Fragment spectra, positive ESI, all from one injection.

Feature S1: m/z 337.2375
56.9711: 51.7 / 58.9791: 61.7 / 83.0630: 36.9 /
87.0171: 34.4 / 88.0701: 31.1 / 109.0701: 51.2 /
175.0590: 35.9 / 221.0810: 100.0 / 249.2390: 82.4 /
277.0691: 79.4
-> Ion formula probably C20H33O4+. Much of the strong signal is not assigned to this ion. RT 3117 s.

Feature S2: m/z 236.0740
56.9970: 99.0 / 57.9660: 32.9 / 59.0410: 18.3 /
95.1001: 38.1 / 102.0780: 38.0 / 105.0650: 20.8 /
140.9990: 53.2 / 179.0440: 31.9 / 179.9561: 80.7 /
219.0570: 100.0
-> Unassigned. RT 3116 s.

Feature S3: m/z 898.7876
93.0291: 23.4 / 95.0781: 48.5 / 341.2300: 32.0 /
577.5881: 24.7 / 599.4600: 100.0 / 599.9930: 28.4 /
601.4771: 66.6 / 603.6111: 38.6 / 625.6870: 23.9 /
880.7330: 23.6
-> Ion formula probably C57H104NO6+. This scan alone may not settle the call. RT 3119 s.

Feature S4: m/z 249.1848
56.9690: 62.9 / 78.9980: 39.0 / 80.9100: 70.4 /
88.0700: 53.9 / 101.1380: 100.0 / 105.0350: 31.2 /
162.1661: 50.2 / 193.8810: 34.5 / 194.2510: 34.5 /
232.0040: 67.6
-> Not annotated. RT 3120 s.

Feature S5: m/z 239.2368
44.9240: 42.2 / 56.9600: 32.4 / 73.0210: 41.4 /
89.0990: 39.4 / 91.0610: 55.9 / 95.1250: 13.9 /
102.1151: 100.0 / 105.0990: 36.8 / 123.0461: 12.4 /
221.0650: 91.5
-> Not annotated. RT 3120 s.

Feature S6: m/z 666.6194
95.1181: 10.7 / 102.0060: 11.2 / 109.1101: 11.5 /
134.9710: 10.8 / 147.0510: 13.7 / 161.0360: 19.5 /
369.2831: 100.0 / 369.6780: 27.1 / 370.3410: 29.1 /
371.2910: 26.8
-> Ion formula probably C45H80NO2+. This scan alone may not settle the call. Much of the strong signal is not assigned to this ion. RT 3118 s.

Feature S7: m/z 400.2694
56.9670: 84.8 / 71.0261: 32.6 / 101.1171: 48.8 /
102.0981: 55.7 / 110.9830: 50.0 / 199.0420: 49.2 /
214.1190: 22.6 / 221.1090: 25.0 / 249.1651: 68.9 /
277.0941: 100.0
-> Ion formula probably C21H38NO6+. Much of the strong signal is not assigned to this ion. RT 3120 s.

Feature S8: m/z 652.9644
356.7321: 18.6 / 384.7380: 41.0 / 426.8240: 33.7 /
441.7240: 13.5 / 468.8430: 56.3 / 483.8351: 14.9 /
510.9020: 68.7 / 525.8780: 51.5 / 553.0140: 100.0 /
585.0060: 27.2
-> Likely inorganic or metal-containing ion. RT 3119 s.

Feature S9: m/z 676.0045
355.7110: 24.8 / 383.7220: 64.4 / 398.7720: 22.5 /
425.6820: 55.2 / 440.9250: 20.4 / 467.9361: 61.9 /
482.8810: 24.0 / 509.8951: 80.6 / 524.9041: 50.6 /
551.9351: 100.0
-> Likely inorganic or metal-containing ion. RT 3116 s.

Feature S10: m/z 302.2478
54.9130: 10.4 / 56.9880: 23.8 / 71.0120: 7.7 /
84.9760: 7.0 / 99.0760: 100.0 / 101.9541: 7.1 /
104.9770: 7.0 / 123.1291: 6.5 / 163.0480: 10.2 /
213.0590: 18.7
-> Ion formula probably C20H32NO+. Much of the strong signal is not assigned to this ion. RT 3117 s.

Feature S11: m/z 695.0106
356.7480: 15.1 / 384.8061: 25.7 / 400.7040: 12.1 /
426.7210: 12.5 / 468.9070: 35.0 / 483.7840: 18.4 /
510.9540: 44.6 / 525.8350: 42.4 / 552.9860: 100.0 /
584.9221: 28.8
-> Likely inorganic or metal-containing ion. RT 3117 s.

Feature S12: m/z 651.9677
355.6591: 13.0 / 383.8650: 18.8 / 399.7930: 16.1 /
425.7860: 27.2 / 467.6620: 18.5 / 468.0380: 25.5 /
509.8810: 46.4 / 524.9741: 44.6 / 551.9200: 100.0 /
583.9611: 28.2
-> Likely inorganic or metal-containing ion. RT 3117 s.

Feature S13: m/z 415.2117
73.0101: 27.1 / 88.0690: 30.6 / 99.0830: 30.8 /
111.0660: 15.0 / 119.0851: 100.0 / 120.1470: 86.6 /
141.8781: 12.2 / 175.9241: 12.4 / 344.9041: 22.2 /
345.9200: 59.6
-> Ion formula probably C24H31O6+. Much of the strong signal is not assigned to this ion. RT 3120 s.

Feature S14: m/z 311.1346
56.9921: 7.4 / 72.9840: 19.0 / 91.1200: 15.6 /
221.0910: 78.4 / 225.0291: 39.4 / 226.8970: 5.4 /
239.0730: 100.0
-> Likely siloxane background ion. This scan alone may not settle the call. RT 3116 s.

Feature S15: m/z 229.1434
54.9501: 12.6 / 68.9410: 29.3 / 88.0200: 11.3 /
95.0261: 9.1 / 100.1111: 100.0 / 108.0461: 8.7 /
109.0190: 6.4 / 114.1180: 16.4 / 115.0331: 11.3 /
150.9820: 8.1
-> Ion formula probably C12H21O4+. This ion alone may not settle the call. Much of the strong signal is not assigned to this ion. RT 3116 s.

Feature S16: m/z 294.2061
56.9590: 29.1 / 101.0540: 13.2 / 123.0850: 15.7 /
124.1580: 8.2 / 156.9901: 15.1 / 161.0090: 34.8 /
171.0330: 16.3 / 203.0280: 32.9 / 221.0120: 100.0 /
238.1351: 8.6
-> Ion formula probably C17H28NO3+. Much of the strong signal is not assigned to this ion. RT 3117 s.

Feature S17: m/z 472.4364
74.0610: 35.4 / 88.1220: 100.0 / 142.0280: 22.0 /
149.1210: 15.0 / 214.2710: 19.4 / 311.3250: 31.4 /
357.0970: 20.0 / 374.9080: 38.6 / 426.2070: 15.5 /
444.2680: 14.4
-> Ion formula probably C28H58NO4+. Much of the strong signal is not assigned to this ion. RT 3117 s.

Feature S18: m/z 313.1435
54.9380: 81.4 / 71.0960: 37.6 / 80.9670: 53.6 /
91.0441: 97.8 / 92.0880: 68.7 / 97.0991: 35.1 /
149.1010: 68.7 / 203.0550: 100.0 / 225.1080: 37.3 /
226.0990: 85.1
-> Ion formula probably C19H21O4+. Much of the strong signal is not assigned to this ion. RT 3119 s.

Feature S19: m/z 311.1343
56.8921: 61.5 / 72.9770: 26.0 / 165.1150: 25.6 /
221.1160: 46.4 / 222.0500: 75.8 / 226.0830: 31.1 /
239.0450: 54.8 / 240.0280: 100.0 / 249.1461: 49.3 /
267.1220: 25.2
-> Likely siloxane background ion. This scan alone may not settle the call. RT 3117 s.

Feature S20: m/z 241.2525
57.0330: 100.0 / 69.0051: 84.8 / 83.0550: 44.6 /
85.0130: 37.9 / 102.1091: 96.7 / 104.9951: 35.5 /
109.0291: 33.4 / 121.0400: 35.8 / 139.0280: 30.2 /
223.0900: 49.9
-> Ion formula probably C16H33O+. Much of the strong signal is not assigned to this ion. RT 3120 s.

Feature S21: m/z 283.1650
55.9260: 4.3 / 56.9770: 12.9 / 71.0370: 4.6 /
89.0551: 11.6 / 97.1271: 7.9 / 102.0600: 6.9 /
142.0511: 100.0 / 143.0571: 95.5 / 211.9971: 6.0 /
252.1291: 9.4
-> Ion formula probably C14H23N2O4+. This scan alone may not settle the call. RT 3118 s.

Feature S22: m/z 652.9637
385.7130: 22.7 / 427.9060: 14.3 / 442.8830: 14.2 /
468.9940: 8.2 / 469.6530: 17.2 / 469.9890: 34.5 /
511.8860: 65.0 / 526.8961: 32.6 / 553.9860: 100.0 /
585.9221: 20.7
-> Likely inorganic or metal-containing ion. RT 3121 s.

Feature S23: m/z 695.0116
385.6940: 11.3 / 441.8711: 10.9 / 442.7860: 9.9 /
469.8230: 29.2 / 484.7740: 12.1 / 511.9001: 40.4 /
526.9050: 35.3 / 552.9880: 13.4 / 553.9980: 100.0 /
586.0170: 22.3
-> Likely inorganic or metal-containing ion. RT 3118 s.

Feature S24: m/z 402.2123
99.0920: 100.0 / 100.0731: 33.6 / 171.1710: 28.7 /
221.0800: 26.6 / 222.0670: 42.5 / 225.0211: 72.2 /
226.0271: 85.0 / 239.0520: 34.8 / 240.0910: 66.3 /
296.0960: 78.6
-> Likely siloxane background ion. This scan alone may not settle the call. RT 3118 s.

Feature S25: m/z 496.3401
86.0181: 4.6 / 89.0721: 7.0 / 102.1260: 4.5 /
104.1160: 61.0 / 133.0990: 5.1 / 184.0370: 100.0 = C4H11NO5P+ /
384.1770: 5.2 / 440.0840: 10.6 / 478.2440: 7.3 /
478.5811: 5.3
-> Ion formula probably C24H51NO7P+. RT 3120 s.

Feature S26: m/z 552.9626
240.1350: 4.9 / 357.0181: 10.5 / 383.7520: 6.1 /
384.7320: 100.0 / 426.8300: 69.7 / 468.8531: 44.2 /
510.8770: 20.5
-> Likely inorganic or metal-containing ion. This scan alone may not settle the call. RT 3120 s.

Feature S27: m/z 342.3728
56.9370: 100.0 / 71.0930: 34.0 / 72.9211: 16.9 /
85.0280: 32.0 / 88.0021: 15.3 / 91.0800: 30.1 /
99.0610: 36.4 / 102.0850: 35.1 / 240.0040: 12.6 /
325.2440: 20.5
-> Not annotated. RT 3118 s.

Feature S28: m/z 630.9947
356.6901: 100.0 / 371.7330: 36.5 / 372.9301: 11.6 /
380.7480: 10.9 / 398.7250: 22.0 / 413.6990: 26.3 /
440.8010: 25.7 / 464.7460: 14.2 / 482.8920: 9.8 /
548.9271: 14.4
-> Likely inorganic or metal-containing ion. RT 3120 s.

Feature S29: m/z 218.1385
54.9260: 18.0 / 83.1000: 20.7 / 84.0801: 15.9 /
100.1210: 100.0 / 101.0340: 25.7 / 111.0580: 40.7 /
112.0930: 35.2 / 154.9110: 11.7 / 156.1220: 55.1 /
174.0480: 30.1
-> Ion formula probably C10H20NO4+. Much of the strong signal is not assigned to this ion. RT 3117 s.

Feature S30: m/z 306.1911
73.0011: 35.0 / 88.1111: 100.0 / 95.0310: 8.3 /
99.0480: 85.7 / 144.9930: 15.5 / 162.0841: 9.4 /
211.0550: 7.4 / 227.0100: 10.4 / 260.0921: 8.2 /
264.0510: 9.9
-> Ion formula probably C14H28NO6+. Much of the strong signal is not assigned to this ion. RT 3116 s.

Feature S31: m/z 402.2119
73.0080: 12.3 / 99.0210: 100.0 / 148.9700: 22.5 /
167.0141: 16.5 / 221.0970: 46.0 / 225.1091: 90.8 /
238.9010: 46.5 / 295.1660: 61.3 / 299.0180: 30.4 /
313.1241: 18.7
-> Likely siloxane background ion. This scan alone may not settle the call. RT 3117 s.

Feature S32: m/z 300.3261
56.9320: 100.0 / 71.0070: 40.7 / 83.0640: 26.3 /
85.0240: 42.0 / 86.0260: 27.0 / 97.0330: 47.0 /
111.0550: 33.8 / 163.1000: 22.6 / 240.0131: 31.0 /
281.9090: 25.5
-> No annotation. RT 3119 s.

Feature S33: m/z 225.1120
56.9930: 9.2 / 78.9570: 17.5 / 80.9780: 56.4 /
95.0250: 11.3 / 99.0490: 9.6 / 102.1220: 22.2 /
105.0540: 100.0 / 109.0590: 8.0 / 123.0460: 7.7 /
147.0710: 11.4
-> Ion formula probably C12H17O4+. RT 3119 s.

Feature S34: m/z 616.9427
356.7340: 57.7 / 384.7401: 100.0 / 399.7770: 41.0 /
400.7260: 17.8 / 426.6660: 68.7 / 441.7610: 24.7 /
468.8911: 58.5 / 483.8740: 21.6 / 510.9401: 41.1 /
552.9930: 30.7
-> Likely inorganic or metal-containing ion. RT 3119 s.

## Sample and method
Sample origin: Homo sapiens
Mass spectrometer: Orbitrap Eclipse
Material: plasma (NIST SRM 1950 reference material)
Method: MS/MS in quadrupole linear ion trap
Data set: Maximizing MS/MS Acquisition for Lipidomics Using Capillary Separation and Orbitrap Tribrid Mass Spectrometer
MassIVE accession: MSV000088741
